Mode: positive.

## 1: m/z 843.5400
225.0651:7[C13H9N2O2+] 302.1072:6 489.3361:5[C33H45O3+] 503.2450:31 504.2492:15 565.2462:100[C33H33N4O5+] 566.2513:35 567.2468:10 705.5008:6 727.4673:7 728.5089:6 729.4881:6 840.1821:5 841.1747:17
Assignment: Ion formula probably C53H71N4O5+. Likely class: Tetrapyrroles and derivatives. Confidence 0.57. RT = 685 s.
Candidates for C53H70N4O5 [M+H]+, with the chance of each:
- 0.22 C=CC1=C(C)c2cc3[nH]c(c4c5[nH]c(cc6nc(cc1n2)C(C)=C6CC)c(C)c5C(=O)OC4=O)C(CCC(=O)OCC=C(C)CCCC(C)CCCC(C)CCCC(C)C)C3C
- 0.03 CCCCCC(C)CCCC(C)CC(C)CC(C)=CCOC(=O)CCC1c2nc(cc3[nH]c(cc4nc(cc5[nH]c6c2CC(=O)c6c5C)C(CC)=C4C=O)c(C2CO2)c3C)C1C (in silico)
- 0.75 other

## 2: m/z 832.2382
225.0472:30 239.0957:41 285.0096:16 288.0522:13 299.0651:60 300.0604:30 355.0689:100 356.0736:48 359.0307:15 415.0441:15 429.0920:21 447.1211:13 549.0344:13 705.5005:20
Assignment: Reads as siloxane background ion. This scan alone may not settle the call. Confidence 0.92. RT = 689 s

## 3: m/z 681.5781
279.2656:13 339.2984:19 349.2854:39[C21H37N2O2+] 367.2952:29[C21H39N2O3+] 368.2839:25 385.3055:100[C21H41N2O4+] 386.3090:22 403.3191:51 404.3208:14 411.3582:17[C24H47N2O3+] 563.5043:67[C36H67O4+] 564.5060:31 585.4842:44[C33H65N2O6+ loss of C7H12] 681.5792:33[C40H77N2O6+ precursor]
Assignment: Ion C40H77N2O6+, likely [M+H]+ of C40H76N2O6; structure open. This scan alone may not settle the call. Confidence 0.80. RT = 689 s

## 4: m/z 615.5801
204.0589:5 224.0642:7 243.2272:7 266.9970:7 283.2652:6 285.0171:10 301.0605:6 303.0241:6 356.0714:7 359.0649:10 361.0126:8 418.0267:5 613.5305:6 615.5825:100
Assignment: Ion formula probably C38H76N2NaO2+. This ion alone may not settle the call. RT = 689 s

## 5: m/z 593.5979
282.2842:3 309.3270:15[C20H41N2+] 310.3100:100[C20H40NO+] 311.3157:23 312.3193:3 327.3375:13[C20H43N2O+] 328.3468:4 338.3466:3 593.5891:3
Assignment: Ion C38H77N2O2+, likely [M+H]+ of C38H76N2O2; structure open. This scan alone may not settle the call. Confidence 0.81. RT = 691 s.
Candidates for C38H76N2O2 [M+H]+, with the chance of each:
- 0.35 CCCCCCCCCCCCCCCCCC(=O)NCCNC(=O)CCCCCCCCCCCCCCCCC
- 0.04 CC(C)CCCCCCCCCCCCCCC(=O)NCCNC(=O)CCCCCCCCCCCCCCC(C)C
- 0.61 other

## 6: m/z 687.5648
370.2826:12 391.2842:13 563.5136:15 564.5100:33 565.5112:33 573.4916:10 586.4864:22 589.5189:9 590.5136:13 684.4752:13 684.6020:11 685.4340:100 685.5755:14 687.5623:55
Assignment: Ion formula probably C40H76N2NaO5+. This ion alone may not settle the call. RT = 691 s

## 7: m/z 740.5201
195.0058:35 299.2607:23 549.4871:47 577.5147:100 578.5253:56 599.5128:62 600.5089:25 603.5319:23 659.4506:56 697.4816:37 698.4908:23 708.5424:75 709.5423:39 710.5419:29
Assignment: Ion formula probably C41H75NO8P+. RT = 693 s

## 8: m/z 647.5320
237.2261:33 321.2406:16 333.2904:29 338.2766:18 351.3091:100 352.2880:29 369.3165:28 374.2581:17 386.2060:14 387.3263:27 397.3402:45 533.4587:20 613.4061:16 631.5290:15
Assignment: Ion formula probably C39H71N2O5+. This scan alone may not settle the call. RT = 695 s

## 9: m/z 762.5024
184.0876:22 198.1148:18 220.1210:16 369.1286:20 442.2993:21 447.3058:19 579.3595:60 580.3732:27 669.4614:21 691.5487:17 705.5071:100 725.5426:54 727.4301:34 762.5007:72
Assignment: Ion formula probably C41H74NNaO8P+. This ion alone may not settle the call. RT = 695 s

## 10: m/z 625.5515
237.2247:16 295.2680:16 310.0980:18 333.2978:25 351.3002:100[C21H39N2O2+] 352.2859:40[C21H38NO3+] 353.2865:21 355.0734:31 355.3030:14 369.3111:70[C21H41N2O3+] 371.3248:44[C21H43N2O3+] 505.2328:15 578.5984:15 625.5523:27[C37H73N2O5+ precursor]
Assignment: Ion C37H73N2O5+, likely [M+H]+ of C37H72N2O5; structure open. Confidence 0.75. RT = 698 s.
Candidates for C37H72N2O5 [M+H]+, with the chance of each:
- 0.20 CCCCCCCCCCCCCCCC(=O)OC(CCCCCCCCCCCCC)CC(=O)NC(CCCN)C(=O)O
- 0.14 CCCCCCCCCCCCCCCC(=O)OC(CCCCCCCC)CCCCCCC(=O)NC(CCCN)C(=O)O
- 0.66 other

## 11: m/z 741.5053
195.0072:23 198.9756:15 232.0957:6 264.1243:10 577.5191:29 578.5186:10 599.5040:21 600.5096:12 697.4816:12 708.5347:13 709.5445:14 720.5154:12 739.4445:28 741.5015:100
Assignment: Ion formula probably C39H75NaO9P+. This ion alone may not settle the call. RT = 699 s

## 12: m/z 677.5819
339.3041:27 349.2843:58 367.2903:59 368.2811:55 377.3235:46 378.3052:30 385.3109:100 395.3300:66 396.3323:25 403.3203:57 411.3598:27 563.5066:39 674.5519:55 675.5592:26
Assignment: Ion formula C41H77N2O5+; adduct and structure open. This scan alone may not settle the call. RT = 703 s

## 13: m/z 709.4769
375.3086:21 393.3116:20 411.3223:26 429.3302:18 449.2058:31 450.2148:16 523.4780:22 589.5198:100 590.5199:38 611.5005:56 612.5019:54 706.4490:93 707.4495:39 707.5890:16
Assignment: Ion formula probably C38H71NaO8P+. This scan alone may not settle the call. RT = 721 s

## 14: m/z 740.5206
195.0030:34 198.9758:12 445.2277:10 549.4865:43[C35H65O4+] 550.4943:18[C31H69NO4P+] 577.5186:98[C37H69O4+] 578.5197:44 594.3741:17 599.5004:100[C39H67O4+] 600.5046:44 603.5346:79[C39H71O4+] 697.4781:46[C39H70O8P+ loss of C2H5N] 708.5364:17 720.5214:31
Assignment: Likely the lipid PE 36:4 (C41H74NO8P, [M+H]+). Confidence 0.74. RT = 724 s

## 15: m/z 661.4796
233.2301:5 237.2188:4 239.2357:7[C16H31O+] 251.2366:9[C17H31O+] 313.2716:6 325.2696:6 326.3040:4 351.2967:5 549.4874:13[C35H65O4+] 563.5029:100[C36H67O4+ loss of H3PO4] 564.5134:48 564.5798:5 565.5151:7 659.6194:3
Assignment: Likely the lipid PA 33:1 (C36H69O8P, [M+H]+). Confidence 0.74. RT = 725 s

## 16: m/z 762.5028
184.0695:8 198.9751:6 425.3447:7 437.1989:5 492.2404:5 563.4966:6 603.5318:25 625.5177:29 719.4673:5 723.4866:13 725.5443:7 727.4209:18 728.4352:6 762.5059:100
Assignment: Likely the lipid PE 36:4 (C41H74NO8P, [M+Na]+). RT = 728 s

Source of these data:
Instrument: maXis
Sample metadata: method: C18 reversed phase, ESI, maXis Q-TOF; run type: blank
Dataset: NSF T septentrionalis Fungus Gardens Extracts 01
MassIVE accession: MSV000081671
